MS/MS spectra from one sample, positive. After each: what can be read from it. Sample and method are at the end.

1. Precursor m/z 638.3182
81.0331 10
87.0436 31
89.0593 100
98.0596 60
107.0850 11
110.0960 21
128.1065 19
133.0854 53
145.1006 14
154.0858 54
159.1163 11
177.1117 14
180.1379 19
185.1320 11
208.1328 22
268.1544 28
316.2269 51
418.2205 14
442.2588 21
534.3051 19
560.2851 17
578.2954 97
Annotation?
Likely formula C32H47NO12 ([M+H]+, ion C32H48NO12+). RT 442 s.
Annotated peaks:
  81.0331: C5H5O+
  87.0436: C4H7O2+
  89.0593: C4H9O2+
  98.0596: C5H8NO+
  107.0850: C8H11+
  110.0960: C7H12N+
  128.1065: C7H14NO+
  145.1006: C11H13+
  154.0858: C8H12NO2+
  159.1163: C12H15+
  177.1117: C8H17O4+
  180.1379: C11H18NO+
  185.1320: C14H17+
  208.1328: C12H18NO2+
  268.1544: C14H22NO4+
  316.2269: C20H30NO2+
  418.2205: C20H34O9+•
  442.2588: C26H36NO5+ (C6H12O7 lost)
  534.3051: C29H44NO8+ (C3H4O4 lost)
  560.2851: C30H42NO9+ (C2H6O3 lost)
  578.2954: C30H44NO10+ (C2H4O2 lost)

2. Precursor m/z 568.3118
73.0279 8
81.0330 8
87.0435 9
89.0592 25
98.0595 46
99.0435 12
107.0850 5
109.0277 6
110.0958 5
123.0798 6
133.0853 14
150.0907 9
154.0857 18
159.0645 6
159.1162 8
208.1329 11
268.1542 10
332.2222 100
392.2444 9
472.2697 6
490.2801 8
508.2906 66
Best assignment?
Likely formula C29H45NO10 ([M+H]+, ion C29H46NO10+). RT 443 s.
Annotated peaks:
  73.0279: C3H5O2+
  81.0330: C5H5O+
  87.0435: C4H7O2+
  89.0592: C4H9O2+
  98.0595: C5H8NO+
  99.0435: C5H7O2+
  107.0850: C8H11+
  109.0277: C6H5O2+
  110.0958: C7H12N+
  123.0798: C8H11O+
  150.0907: C9H12NO+
  154.0857: C8H12NO2+
  159.0645: C7H11O4+
  159.1162: C12H15+
  208.1329: C12H18NO2+
  268.1542: C14H22NO4+
  332.2222: C20H30NO3+
  392.2444: C22H34NO5+ (C7H12O5 lost)
  472.2697: C27H38NO6+ (C2H8O4 lost)
  490.2801: C27H40NO7+ (C2H6O3 lost)
  508.2906: C27H42NO8+ (C2H4O2 lost)
Candidates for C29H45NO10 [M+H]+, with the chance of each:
  COC(=O)CC1CC(O)(CO)C(O)C(C=CC(C)=CCC2OC(C)C(NC(=O)C=CC(C)OC(C)=O)CC2C)O1 (in silico), p=0.10
  not listed, p=0.90

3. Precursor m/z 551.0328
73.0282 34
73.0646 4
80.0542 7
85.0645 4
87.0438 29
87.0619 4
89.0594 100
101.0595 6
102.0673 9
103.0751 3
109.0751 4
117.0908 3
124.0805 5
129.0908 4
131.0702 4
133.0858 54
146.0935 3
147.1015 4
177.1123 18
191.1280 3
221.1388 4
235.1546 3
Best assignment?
Low-mass fragments fit 89.0594 C4H9O2+, 87.0438 C4H7O2+, 73.0282 C3H5O2+. Commonly read as 89.0594 (polyethylene glycol unit), though other structures fit. RT 443 s.

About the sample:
Species: Burkholderia
Mass spectrometer: Orbitrap ID-X
Preparation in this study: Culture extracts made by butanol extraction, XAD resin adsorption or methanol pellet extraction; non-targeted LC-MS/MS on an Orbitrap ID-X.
This injection: method: Orbitrap ID-X LC-MS/MS; extract: XAD resin
Study: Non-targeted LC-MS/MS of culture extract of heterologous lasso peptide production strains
